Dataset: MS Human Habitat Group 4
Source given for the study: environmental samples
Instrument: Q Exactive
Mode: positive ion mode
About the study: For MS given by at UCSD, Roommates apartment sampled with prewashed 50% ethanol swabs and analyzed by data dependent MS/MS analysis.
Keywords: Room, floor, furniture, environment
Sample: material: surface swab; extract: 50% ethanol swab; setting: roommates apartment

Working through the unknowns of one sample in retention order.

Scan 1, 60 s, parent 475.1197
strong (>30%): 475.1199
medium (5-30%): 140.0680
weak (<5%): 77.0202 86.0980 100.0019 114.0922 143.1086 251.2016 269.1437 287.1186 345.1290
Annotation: No formula scored well. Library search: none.

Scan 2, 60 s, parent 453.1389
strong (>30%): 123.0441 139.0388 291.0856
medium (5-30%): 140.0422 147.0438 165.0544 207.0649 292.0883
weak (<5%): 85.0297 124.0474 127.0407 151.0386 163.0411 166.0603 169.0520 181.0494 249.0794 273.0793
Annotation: Tentatively Catechin 7-O-glucopyranoside, OCC1OC(Oc2cc(O)c3c(c2)OC(c2ccc(O)c(O)c2)C(O)C3)C(O)C(O)C1O or a related isomer (C21H24O11, [M+H]+). Likely class: Flavonoids.
Possible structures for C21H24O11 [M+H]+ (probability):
- 50% Catechin 7-O-glucopyranoside, OCC1OC(Oc2cc(O)c3c(c2)OC(c2ccc(O)c(O)c2)C(O)C3)C(O)C(O)C1O
- 17% Catechin-5-O-glucoside, OCC1OC(Oc2cc(O)cc3c2CC(O)C(c2ccc(O)c(O)c2)O3)C(O)C(O)C1O
- 7% Catechin 4'-O-glucopyranoside, OCC1OC(Oc2ccc(C3Oc4cc(O)cc(O)c4CC3O)cc2O)C(O)C(O)C1O
- 5% Catechin 3'-glucoside, OCC1OC(Oc2cc(C3Oc4cc(O)cc(O)c4CC3O)ccc2O)C(O)C(O)C1O
- 21% something else
Peak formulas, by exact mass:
- 123.0441 C7H7O2+
- 139.0388 C7H7O3+
- 147.0438 C9H7O2+
- 165.0544 C9H9O3+
- 207.0649 C11H11O4+
- 291.0856 C15H15O6+

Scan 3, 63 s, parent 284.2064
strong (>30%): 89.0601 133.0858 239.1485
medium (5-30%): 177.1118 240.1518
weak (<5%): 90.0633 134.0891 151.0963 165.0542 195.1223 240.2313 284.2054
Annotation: Tentatively 3,6,9,12,15-Pentaoxaheptadecan-1-ol, CCOCCOCCOCCOCCOCCO (C12H26O6, [M+NH4]+). Likely class: Organooxygen compounds.
Possible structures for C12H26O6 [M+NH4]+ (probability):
- 55% 3,6,9,12,15-Pentaoxaheptadecan-1-ol, CCOCCOCCOCCOCCOCCO
- 45% something else
Peak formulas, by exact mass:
- 89.0601 C4H9O2+
- 133.0858 C6H13O3+
- 151.0963 C6H15O4+
- 239.1485 C10H23O6+
- 284.2054 precursor

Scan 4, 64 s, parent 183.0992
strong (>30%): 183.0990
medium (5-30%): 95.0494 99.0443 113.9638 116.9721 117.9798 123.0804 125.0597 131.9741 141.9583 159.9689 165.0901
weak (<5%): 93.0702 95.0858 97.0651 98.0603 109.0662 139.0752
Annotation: Ion formula C6H11N6O+; adduct and structure open.

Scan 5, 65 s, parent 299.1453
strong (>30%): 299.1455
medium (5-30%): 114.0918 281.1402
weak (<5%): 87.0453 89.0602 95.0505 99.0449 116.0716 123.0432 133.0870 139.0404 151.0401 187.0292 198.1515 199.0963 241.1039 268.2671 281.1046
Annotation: Fragments with one fitting formula: 89.0602 C4H9O2+. Possible markers: 89.0602 (polyethylene glycol unit). No formula scored well. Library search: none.

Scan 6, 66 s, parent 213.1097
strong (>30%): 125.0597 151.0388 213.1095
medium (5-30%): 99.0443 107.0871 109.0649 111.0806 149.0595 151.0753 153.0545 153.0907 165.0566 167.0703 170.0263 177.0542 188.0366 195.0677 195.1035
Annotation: Tentative composition C9H18NaO4+. The call may need more than this one scan.

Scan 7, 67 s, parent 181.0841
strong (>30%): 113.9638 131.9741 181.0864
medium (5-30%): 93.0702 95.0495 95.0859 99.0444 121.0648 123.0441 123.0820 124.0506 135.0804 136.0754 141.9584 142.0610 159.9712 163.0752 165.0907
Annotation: Fragments with one fitting formula: 142.0610 C5H8N3O2+, 136.0754 C8H10NO+, 135.0804 C9H11O+, 124.0506 C5H6N3O+, 123.0441 C7H7O2+, 121.0648 C8H9O+, 99.0444 C5H7O2+, 95.0859 C7H11+. No formula scored well. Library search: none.

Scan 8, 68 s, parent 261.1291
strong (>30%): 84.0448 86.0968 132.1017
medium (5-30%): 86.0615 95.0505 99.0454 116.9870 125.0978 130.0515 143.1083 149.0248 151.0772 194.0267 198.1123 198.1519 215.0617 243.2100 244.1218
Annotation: Fragments with one fitting formula: 86.0968 C5H12N+, 84.0448 C4H6NO+. Possible markers: 86.0968 (leucine or isoleucine immonium), 84.0448 (glutamate or glutamine fragment). No formula scored well. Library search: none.

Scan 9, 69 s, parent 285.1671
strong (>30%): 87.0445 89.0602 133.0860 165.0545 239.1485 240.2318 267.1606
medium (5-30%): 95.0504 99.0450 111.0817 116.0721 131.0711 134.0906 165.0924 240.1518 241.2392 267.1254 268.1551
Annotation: Fragments with one fitting formula: 133.0860 C6H13O3+, 89.0602 C4H9O2+, 87.0445 C4H7O2+. Possible markers: 133.0860 (polyethylene glycol unit), 89.0602 (polyethylene glycol unit). No formula scored well. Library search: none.

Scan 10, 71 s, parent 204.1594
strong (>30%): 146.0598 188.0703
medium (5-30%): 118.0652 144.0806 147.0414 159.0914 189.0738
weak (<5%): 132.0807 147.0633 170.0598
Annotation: No formula scored well. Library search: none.

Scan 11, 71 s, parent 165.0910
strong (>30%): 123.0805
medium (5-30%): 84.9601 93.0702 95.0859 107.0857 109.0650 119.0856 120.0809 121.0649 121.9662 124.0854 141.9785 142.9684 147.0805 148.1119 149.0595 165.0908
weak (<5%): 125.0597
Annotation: Precursor loses C2H2O to 123.0805. Tentative formulas, best first: C10H13O2+ 0.84. If C10H13O2+: fragment formulas: 149.0595 C9H9O2+, 147.0805 C10H11O+, 125.0597 C7H9O2+, 123.0805 C8H11O+, 121.0649 C8H9O+, 119.0856 C9H11+, 109.0650 C7H9O+, 107.0857 C8H11+, 95.0859 C7H11+, 93.0702 C7H9+. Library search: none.

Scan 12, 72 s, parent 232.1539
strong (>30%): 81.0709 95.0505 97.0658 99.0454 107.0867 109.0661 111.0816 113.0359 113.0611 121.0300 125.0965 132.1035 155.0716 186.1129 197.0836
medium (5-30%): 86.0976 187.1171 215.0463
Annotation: Ion formula C11H22NO4+; adduct and structure open.

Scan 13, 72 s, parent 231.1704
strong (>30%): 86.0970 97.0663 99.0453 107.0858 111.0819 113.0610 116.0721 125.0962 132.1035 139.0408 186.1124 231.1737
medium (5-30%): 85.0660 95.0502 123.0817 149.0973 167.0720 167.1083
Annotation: Ion formula C11H23N2O3+; adduct and structure open. This scan alone may not settle the call.

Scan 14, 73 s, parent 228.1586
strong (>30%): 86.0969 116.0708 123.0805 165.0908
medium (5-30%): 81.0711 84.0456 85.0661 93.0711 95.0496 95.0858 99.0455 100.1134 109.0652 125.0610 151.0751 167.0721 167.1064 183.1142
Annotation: Likely formula C12H21NO3 ([M+H]+, ion C12H22NO3+).
Peak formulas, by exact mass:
- 86.0969 C5H12N+
- 95.0496 C6H7O+
- 95.0858 C7H11+
- 109.0652 C7H9O+
- 116.0708 C5H10NO2+
- 123.0805 C8H11O+
- 151.0751 C9H11O2+
- 165.0908 C10H13O2+
- 167.1064 C10H15O2+

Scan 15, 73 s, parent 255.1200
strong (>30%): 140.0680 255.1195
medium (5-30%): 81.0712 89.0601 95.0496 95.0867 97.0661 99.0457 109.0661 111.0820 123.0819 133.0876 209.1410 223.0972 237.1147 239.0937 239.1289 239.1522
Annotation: Tentative composition C11H20NaO5+. The call may need more than this one scan.

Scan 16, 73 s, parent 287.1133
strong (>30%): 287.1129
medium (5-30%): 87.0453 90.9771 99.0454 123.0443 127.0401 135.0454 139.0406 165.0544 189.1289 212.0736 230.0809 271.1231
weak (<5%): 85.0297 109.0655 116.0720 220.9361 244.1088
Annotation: Precursor loses HNCO to 244.1088. Fragments with one fitting formula: 123.0443 C7H7O2+. No formula scored well. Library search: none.

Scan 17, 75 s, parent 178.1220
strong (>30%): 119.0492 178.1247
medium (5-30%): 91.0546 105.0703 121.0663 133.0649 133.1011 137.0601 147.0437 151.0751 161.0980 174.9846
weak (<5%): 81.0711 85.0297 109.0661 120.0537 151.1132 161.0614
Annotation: Precursor loses CH3NO to 133.1011, C2H7N to 133.0649, C3H9N to 119.0492. Fragments with one fitting formula: 133.1011 C10H13+, 105.0703 C8H9+, 91.0546 C7H7+. Possible markers: 91.0546 (benzyl or tropylium). Tentative formulas, best first: C11H16NO+ 0.49. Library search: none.

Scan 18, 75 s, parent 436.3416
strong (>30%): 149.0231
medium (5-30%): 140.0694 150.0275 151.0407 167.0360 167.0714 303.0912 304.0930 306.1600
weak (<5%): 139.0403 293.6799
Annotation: Tentative composition C26H46NO4+. This scan alone may not settle the call.
Peak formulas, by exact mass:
- 149.0231 C8H5O3+

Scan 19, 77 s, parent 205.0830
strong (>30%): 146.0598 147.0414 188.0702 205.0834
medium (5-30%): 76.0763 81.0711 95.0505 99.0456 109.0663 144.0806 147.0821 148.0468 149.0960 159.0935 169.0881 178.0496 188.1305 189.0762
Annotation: Tentative composition C10H14NaO3+.

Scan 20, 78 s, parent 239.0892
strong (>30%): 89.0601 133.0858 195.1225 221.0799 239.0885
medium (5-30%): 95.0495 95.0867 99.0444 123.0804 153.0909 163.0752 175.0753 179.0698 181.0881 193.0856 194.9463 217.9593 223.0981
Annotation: Likely formula C10H16O5 ([M+Na]+, ion C10H16NaO5+). This scan alone may not settle the call.
Peak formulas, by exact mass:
- 89.0601 C4H9O2+
- 95.0495 C6H7O+
- 99.0444 C5H7O2+
- 123.0804 C8H11O+
- 133.0858 C6H13O3+
- 153.0909 C9H13O2+
- 163.0752 C10H11O2+
- 179.0698 C10H11O3+
- 239.0885 precursor

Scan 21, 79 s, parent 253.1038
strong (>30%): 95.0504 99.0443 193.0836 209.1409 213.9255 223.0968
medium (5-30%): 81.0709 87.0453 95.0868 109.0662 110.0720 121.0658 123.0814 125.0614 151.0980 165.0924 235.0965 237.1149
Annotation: Precursor loses C2H4O2 to 193.0836. Fragments with one fitting formula: 151.0980 C7H11N4+, 99.0443 C5H7O2+. No formula scored well. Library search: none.

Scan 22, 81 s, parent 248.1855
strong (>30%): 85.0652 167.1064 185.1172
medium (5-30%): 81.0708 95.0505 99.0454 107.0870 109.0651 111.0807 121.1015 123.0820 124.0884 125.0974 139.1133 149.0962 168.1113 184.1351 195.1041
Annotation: Likely formula C12H22O4 ([M+NH4]+, ion C12H26NO4+).
Peak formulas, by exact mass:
- 81.0708 C6H9+
- 85.0652 C5H9O+
- 109.0651 C7H9O+
- 111.0807 C7H11O+
- 121.1015 C9H13+
- 149.0962 C10H13O+
- 167.1064 C10H15O2+
- 185.1172 C10H17O3+

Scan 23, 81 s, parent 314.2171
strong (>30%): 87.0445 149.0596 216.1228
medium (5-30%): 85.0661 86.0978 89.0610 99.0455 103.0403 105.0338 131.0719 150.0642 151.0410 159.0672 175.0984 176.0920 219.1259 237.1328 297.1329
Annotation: Tentative composition C13H32NO7+. This ion alone may not settle the call.
Peak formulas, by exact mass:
- 87.0445 C4H7O2+
- 105.0338 C7H5O+
- 131.0719 C9H9N+•
- 149.0596 C9H9O2+
- 216.1228 C10H18NO4+
- 237.1328 C10H21O6+

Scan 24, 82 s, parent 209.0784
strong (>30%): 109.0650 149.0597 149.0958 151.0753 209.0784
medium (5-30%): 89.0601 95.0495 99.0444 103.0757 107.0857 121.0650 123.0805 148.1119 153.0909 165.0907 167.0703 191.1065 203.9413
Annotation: Tentative composition C9H14NaO4+. This scan alone may not settle the call.

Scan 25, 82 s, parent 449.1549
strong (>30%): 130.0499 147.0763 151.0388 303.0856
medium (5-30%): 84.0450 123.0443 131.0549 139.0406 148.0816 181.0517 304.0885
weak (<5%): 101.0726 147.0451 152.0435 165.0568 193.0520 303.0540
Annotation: Likely formula C21H24N2O9 ([M+H]+, ion C21H25N2O9+).
Possible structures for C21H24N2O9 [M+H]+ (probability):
- 15% NC(=O)CCC(NCc1c(O)cc(O)c2c1OC(c1ccc(O)c(O)c1)C(O)C2)C(=O)O (in silico)
- 85% something else
Peak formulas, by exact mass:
- 84.0450 C4H6NO+
- 123.0443 C7H7O2+
- 130.0499 C5H8NO3+
- 147.0763 C5H11N2O3+
- 151.0388 C8H7O3+
- 303.0856 C16H15O6+
